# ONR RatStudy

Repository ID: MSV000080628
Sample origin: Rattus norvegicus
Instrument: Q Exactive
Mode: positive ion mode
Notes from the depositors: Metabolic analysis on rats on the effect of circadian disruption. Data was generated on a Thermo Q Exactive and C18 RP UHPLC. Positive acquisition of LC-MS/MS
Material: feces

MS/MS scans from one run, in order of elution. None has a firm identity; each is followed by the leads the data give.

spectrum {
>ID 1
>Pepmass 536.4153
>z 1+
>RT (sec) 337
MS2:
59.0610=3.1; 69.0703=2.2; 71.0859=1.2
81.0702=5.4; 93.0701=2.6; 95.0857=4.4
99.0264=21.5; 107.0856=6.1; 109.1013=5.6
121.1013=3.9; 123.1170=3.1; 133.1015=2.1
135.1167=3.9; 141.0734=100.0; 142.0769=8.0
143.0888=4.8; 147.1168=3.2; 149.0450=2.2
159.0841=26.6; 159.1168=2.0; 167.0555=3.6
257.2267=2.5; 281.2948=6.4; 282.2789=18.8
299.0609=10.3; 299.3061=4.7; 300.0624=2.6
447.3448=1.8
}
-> Ion formula probably C28H58NO8+. Another ion of the same compound would help confirm this. Some main peaks are unassigned, so the spectrum may be mixed.

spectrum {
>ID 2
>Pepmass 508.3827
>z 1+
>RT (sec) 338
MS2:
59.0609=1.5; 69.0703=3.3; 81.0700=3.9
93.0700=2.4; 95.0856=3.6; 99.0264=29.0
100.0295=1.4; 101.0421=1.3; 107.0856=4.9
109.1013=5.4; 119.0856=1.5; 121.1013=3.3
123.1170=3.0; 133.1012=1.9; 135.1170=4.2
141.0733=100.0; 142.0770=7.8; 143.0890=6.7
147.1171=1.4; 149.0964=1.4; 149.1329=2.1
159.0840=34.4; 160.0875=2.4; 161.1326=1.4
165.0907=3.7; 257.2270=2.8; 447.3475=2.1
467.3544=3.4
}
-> Fragments with one fitting formula: 109.1013 C8H13+. Tentative formulas, best first: C30H54NO3S+ (score 0.35, explains 97%).

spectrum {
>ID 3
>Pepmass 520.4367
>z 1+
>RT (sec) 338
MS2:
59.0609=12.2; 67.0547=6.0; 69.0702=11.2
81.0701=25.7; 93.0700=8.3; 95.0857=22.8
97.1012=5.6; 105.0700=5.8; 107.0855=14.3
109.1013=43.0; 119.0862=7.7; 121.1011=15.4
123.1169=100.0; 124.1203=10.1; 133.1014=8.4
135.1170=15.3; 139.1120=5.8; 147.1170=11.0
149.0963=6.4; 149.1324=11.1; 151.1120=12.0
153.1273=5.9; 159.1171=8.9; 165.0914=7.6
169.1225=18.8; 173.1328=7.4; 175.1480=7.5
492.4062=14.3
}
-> Likely formula C32H54O4 ([M+NH4]+, ion C32H58NO4+).
Peak assignments: 492.4062 = C30H54NO4+ (C2H4 lost) | 175.1480 = C13H19+ | 173.1328 = C13H17+ | 169.1225 = C10H17O2+ | 165.0914 = C10H13O2+ | 159.1171 = C12H15+ | 153.1273 = C10H17O+ | 151.1120 = C10H15O+ | 149.1324 = C11H17+ | 149.0963 = C10H13O+ | 147.1170 = C11H15+ | 139.1120 = C9H15O+ | 135.1170 = C10H15+ | 133.1014 = C10H13+ | 123.1169 = C9H15+ | 121.1011 = C9H13+ | 119.0862 = C9H11+ | 109.1013 = C8H13+ | 107.0855 = C8H11+ | 105.0700 = C8H9+ | 97.1012 = C7H13+ | 95.0857 = C7H11+ | 93.0700 = C7H9+ | 81.0701 = C6H9+ | 69.0702 = C5H9+ | 67.0547 = C5H7+

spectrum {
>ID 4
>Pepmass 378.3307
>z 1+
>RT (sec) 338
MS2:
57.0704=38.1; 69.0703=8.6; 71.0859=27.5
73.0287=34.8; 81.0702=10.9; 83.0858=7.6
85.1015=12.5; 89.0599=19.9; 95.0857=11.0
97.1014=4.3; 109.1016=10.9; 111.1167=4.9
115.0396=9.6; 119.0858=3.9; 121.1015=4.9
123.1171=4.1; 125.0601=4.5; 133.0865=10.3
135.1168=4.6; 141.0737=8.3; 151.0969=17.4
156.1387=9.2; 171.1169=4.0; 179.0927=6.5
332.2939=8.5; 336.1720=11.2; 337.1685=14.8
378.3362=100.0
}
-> Fragments with one fitting formula: 171.1169 C13H15+, 156.1387 C9H18NO+, 135.1168 C10H15+, 133.0865 C6H13O3+, 125.0601 C7H9O2+, 123.1171 C9H15+, 121.1015 C9H13+, 119.0858 C9H11+, 115.0396 C5H7O3+, 111.1167 C8H15+, 109.1016 C8H13+, 97.1014 C7H13+, 95.0857 C7H11+, 89.0599 C4H9O2+, 85.1015 C6H13+, 83.0858 C6H11+, 81.0702 C6H9+, 73.0287 C3H5O2+, 71.0859 C5H11+, 69.0703 C5H9+, 57.0704 C4H9+. Commonly read as 133.0865 (polyethylene glycol unit), 89.0599 (polyethylene glycol unit), though other structures fit.

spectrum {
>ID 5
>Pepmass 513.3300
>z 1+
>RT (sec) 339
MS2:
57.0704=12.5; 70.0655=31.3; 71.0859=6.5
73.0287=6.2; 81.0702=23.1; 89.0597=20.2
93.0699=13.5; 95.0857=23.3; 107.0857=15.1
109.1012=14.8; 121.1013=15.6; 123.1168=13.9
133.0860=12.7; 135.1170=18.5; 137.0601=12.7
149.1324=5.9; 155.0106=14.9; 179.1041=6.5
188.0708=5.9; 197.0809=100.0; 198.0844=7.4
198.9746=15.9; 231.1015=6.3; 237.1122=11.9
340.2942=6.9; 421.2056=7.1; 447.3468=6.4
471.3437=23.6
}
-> Fragments with one fitting formula: 149.1324 C11H17+, 135.1170 C10H15+, 123.1168 C9H15+, 121.1013 C9H13+, 109.1012 C8H13+, 107.0857 C8H11+, 95.0857 C7H11+, 93.0699 C7H9+, 89.0597 C4H9O2+, 81.0702 C6H9+, 73.0287 C3H5O2+, 71.0859 C5H11+, 70.0655 C4H8N+, 57.0704 C4H9+. Commonly read as 89.0597 (polyethylene glycol unit), 70.0655 (proline immonium), though other structures fit.

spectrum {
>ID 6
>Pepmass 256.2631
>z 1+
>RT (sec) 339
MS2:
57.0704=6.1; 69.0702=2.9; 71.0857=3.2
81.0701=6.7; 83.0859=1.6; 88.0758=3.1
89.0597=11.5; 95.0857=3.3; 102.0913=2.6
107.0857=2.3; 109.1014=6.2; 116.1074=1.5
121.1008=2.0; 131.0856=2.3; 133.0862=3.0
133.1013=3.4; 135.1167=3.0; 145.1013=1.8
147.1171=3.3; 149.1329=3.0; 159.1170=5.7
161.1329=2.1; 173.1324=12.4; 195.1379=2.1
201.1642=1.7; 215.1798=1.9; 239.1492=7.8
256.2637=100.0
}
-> Ion formula probably C16H34NO+.

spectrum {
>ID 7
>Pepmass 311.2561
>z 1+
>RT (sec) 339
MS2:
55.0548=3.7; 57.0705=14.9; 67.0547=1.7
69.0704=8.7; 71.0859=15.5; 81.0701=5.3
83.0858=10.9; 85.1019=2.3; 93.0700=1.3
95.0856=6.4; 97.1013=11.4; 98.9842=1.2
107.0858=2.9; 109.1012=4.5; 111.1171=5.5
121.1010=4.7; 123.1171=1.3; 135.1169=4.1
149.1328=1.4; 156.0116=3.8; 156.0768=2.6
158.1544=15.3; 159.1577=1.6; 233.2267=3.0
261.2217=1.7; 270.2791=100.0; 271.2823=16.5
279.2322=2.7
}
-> Composition C19H35O3+; not identified further. Some main peaks are unassigned, so the spectrum may be mixed.

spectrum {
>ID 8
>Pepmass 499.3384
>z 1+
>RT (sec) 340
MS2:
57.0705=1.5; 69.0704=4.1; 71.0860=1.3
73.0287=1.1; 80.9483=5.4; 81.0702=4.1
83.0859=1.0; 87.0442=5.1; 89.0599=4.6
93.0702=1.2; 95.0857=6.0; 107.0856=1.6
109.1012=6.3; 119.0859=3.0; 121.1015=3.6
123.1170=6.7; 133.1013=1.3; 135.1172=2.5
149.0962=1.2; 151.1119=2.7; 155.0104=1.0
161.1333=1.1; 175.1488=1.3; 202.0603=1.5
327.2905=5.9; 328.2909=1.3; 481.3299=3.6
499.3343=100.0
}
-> Losses from the precursor: H2O to 481.3299. Tentative formulas, best first: C26H47N2O7+ (score 0.67, explains 87%). The first would be C26H46N2O7 as [M+H]+. Under C26H47N2O7+: peaks explained: 481.3299 C26H45N2O6+, 327.2905 C20H39O3+, 175.1488 C13H19+, 161.1333 C12H17+, 151.1119 C10H15O+, 149.0962 C10H13O+, 135.1172 C10H15+, 133.1013 C10H13+, 123.1170 C9H15+, 121.1015 C9H13+, 119.0859 C9H11+, 109.1012 C8H13+, 107.0856 C8H11+, 95.0857 C7H11+, 93.0702 C7H9+, 87.0442 C4H7O2+, 83.0859 C6H11+, 81.0702 C6H9+, 73.0287 C3H5O2+, 71.0860 C5H11+, 69.0704 C5H9+, 57.0705 C4H9+.

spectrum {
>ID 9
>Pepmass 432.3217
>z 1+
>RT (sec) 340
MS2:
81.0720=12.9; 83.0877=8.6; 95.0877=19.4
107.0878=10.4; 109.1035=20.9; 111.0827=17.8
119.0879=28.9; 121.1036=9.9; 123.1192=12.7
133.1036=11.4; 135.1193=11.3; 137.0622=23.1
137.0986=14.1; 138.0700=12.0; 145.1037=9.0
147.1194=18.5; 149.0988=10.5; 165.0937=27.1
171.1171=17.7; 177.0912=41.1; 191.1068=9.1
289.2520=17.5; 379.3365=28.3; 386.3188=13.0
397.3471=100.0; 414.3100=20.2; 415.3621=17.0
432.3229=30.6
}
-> Losses from the precursor: H2O to 414.3100. Fragments with one fitting formula: 171.1171 C13H15+.

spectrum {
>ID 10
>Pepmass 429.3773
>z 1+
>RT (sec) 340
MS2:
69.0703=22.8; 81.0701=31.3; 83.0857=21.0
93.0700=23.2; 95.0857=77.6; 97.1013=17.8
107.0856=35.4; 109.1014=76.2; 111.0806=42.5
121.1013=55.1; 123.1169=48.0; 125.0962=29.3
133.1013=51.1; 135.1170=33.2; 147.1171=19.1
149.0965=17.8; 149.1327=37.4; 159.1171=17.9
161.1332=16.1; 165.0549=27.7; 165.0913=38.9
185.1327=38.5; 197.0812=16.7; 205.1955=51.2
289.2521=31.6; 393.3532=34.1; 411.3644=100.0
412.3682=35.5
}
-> Fragments with one fitting formula: 161.1332 C12H17+, 159.1171 C12H15+, 149.1327 C11H17+, 149.0965 C10H13O+, 147.1171 C11H15+, 135.1170 C10H15+, 133.1013 C10H13+, 123.1169 C9H15+, 121.1013 C9H13+, 109.1014 C8H13+, 107.0856 C8H11+, 97.1013 C7H13+, 95.0857 C7H11+, 93.0700 C7H9+, 83.0857 C6H11+, 81.0701 C6H9+, 69.0703 C5H9+.

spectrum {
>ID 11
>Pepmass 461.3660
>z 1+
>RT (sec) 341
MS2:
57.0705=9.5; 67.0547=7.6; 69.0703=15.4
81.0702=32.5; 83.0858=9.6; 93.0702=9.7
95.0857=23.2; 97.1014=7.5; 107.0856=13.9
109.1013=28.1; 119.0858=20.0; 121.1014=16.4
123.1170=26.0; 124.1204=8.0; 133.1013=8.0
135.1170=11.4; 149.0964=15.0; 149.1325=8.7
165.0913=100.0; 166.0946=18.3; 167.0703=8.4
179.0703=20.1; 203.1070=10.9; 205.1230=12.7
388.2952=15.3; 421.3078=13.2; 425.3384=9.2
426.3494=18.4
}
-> Likely formula C29H48O4 ([M+H]+, ion C29H49O4+). Class: Prenol lipids. A better scan would help confirm this.
Peak assignments: 426.3494 = C29H46O2+• | 388.2952 = C25H40O3+• | 205.1230 = C13H17O2+ | 203.1070 = C13H15O2+ | 179.0703 = C10H11O3+ | 167.0703 = C9H11O3+ | 165.0913 = C10H13O2+ | 149.1325 = C11H17+ | 149.0964 = C10H13O+ | 135.1170 = C10H15+ | 133.1013 = C10H13+ | 123.1170 = C9H15+ | 121.1014 = C9H13+ | 119.0858 = C9H11+ | 109.1013 = C8H13+ | 107.0856 = C8H11+ | 97.1014 = C7H13+ | 95.0857 = C7H11+ | 93.0702 = C7H9+ | 83.0858 = C6H11+ | 81.0702 = C6H9+ | 69.0703 = C5H9+ | 67.0547 = C5H7+ | 57.0705 = C4H9+
Structure candidates for C29H48O4 [M+H]+, most likely first: 13'-carboxy-alpha-tocopherol, Cc1c(C)c2c(c(C)c1O)CCC(C)(CCCC(C)CCCC(C)CCCC(C)C(=O)O)O2: 0.30 | none of these: 0.70

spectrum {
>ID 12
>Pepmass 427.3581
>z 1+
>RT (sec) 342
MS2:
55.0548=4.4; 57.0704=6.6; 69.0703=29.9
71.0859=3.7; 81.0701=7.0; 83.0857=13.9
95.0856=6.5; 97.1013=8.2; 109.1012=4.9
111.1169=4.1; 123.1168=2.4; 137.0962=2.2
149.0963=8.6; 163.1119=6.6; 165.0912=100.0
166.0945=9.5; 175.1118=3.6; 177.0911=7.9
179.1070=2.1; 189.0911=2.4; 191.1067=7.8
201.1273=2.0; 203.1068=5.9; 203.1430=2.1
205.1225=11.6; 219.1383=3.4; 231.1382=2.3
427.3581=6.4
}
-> Likely formula C29H46O2 ([M+H]+, ion C29H47O2+).
Peak assignments: 427.3581 = precursor | 205.1225 = C13H17O2+ | 203.1068 = C13H15O2+ | 191.1067 = C12H15O2+ | 177.0911 = C11H13O2+ | 165.0912 = C10H13O2+ | 163.1119 = C11H15O+ | 149.0963 = C10H13O+ | 111.1169 = C8H15+ | 109.1012 = C8H13+ | 97.1013 = C7H13+ | 95.0856 = C7H11+ | 83.0857 = C6H11+ | 81.0701 = C6H9+ | 69.0703 = C5H9+ | 57.0704 = C4H9+ | 55.0548 = C4H7+
Structure candidates for C29H46O2 [M+H]+, most likely first: CC(C)=CCCC(C)=CCCC(C)CCCC1(C)CCc2c(C)c(O)c(C)c(C)c2O1: 0.49 | none of these: 0.51

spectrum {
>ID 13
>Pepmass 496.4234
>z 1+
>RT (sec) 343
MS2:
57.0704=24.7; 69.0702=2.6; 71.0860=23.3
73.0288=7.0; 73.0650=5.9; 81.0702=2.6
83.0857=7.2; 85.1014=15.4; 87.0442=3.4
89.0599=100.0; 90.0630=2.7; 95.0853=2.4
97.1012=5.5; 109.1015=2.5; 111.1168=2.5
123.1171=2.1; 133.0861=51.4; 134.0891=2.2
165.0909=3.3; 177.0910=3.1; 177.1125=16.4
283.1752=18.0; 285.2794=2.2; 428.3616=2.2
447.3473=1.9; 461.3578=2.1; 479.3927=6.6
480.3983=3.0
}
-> Tentatively 3,6,9,12,15,18-Hexaoxadotriacontan-1-ol, CCCCCCCCCCCCCCOCCOCCOCCOCCOCCOCCO or a related isomer (C26H54O7, [M+NH4]+).
Peak assignments: 479.3927 = C26H55O7+ (NH3 lost) | 283.1752 = C12H27O7+ | 97.1012 = C7H13+ | 85.1014 = C6H13+ | 83.0857 = C6H11+ | 73.0650 = C4H9O+ | 73.0288 = C3H5O2+ | 71.0860 = C5H11+ | 57.0704 = C4H9+
Structure candidates for C26H54O7 [M+NH4]+, most likely first: 3,6,9,12,15,18-Hexaoxadotriacontan-1-ol, CCCCCCCCCCCCCCOCCOCCOCCOCCOCCOCCO: 0.58 | none of these: 0.42

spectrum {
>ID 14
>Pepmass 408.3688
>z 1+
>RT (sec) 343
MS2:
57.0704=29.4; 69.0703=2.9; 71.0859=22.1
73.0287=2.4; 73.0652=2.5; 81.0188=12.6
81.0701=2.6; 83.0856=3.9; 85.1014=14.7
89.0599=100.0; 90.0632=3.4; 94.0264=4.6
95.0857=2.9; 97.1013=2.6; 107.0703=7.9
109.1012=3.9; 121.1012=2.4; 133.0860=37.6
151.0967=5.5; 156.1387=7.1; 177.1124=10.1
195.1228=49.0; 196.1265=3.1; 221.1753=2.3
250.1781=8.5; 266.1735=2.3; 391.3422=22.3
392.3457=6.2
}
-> Tentatively 2-[2-[2-(2-tetradecoxyethoxy)ethoxy]ethoxy]ethanol, CCCCCCCCCCCCCCOCCOCCOCCOCCO or a related isomer (C22H46O5, [M+NH4]+).
Peak assignments: 391.3422 = C22H47O5+ (NH3 lost) | 195.1228 = C8H19O5+ | 156.1387 = C9H18NO+ | 151.0967 = C6H15O4+ | 107.0703 = C4H11O3+ | 85.1014 = C6H13+ | 81.0188 = CH5O4+ | 71.0859 = C5H11+ | 57.0704 = C4H9+
Structure candidates for C22H46O5 [M+NH4]+, most likely first: 2-[2-[2-(2-tetradecoxyethoxy)ethoxy]ethoxy]ethanol, CCCCCCCCCCCCCCOCCOCCOCCOCCO: 0.69 | none of these: 0.31

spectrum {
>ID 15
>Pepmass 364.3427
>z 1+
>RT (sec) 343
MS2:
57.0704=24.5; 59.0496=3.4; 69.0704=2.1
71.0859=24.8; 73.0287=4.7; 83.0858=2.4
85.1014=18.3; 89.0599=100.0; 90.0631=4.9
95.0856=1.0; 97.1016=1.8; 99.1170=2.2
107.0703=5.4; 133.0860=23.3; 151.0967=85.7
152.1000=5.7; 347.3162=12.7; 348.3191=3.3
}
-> Tentatively 2-[2-(2-tetradecoxyethoxy)ethoxy]ethanol, CCCCCCCCCCCCCCOCCOCCOCCO or a related isomer (C20H42O4, [M+NH4]+).
Peak assignments: 347.3162 = C20H43O4+ (NH3 lost) | 151.0967 = C6H15O4+ | 107.0703 = C4H11O3+ | 85.1014 = C6H13+ | 73.0287 = C3H5O2+ | 71.0859 = C5H11+ | 57.0704 = C4H9+
Structure candidates for C20H42O4 [M+NH4]+, most likely first: 2-[2-(2-tetradecoxyethoxy)ethoxy]ethanol, CCCCCCCCCCCCCCOCCOCCOCCO: 0.63 | none of these: 0.37

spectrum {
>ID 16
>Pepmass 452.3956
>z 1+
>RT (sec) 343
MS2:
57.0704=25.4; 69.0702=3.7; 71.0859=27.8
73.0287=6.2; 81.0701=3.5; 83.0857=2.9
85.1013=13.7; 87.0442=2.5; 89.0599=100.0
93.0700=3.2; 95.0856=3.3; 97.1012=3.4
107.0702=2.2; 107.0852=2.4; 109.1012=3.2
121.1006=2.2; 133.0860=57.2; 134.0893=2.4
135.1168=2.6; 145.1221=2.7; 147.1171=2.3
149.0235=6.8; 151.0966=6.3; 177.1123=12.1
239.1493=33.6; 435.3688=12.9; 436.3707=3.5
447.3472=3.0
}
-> Tentatively CCCCCCCCCCCCCCOCCOCCOCCOCCOCCO or a related isomer (C24H50O6, [M+NH4]+).
Peak assignments: 435.3688 = C24H51O6+ (NH3 lost) | 239.1493 = C10H23O6+ | 151.0966 = C6H15O4+ | 85.1013 = C6H13+ | 73.0287 = C3H5O2+ | 71.0859 = C5H11+ | 57.0704 = C4H9+
Structure candidates for C24H50O6 [M+NH4]+, most likely first: CCCCCCCCCCCCCCOCCOCCOCCOCCOCCO: 0.54 | none of these: 0.46

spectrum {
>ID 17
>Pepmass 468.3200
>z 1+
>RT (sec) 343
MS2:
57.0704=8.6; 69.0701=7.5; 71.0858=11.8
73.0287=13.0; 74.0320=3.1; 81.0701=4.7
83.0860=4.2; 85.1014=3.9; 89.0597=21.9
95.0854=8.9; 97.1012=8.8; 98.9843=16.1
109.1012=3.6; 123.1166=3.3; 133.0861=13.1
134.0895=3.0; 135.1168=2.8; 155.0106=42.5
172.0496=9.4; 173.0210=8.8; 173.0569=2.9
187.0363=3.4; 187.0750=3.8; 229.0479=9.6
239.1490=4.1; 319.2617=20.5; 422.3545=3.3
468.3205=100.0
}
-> Fragments with one fitting formula: 135.1168 C10H15+, 123.1166 C9H15+, 109.1012 C8H13+, 97.1012 C7H13+, 95.0854 C7H11+, 89.0597 C4H9O2+, 85.1014 C6H13+, 83.0860 C6H11+, 81.0701 C6H9+, 73.0287 C3H5O2+, 71.0858 C5H11+, 69.0701 C5H9+, 57.0704 C4H9+. Commonly read as 89.0597 (polyethylene glycol unit), though other structures fit.

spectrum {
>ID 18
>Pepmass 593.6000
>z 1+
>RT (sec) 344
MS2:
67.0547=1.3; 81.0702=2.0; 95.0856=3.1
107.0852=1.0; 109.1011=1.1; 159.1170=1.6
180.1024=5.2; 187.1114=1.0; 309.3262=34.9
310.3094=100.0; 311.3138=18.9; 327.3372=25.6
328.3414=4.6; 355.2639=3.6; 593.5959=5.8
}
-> Likely CCCCCCCCCCCCCCCCCC(=O)NCCNC(=O)CCCCCCCCCCCCCCCCC or a close isomer (C38H76N2O2, [M+H]+).
Peak assignments: 593.5959 = precursor | 327.3372 = C20H43N2O+ | 310.3094 = C20H40NO+ | 309.3262 = C20H41N2+
Structure candidates for C38H76N2O2 [M+H]+, most likely first: CCCCCCCCCCCCCCCCCC(=O)NCCNC(=O)CCCCCCCCCCCCCCCCC: 0.75 | none of these: 0.25

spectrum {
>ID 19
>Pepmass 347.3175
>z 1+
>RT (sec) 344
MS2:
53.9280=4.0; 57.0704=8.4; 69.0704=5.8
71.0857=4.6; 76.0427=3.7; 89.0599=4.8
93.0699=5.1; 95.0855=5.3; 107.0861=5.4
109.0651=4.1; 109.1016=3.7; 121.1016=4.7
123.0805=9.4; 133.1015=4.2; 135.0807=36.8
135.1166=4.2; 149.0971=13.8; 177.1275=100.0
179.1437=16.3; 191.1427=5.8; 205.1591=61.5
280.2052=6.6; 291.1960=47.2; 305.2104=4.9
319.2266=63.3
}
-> Ion formula probably C20H43O4+. A better scan would help confirm this.
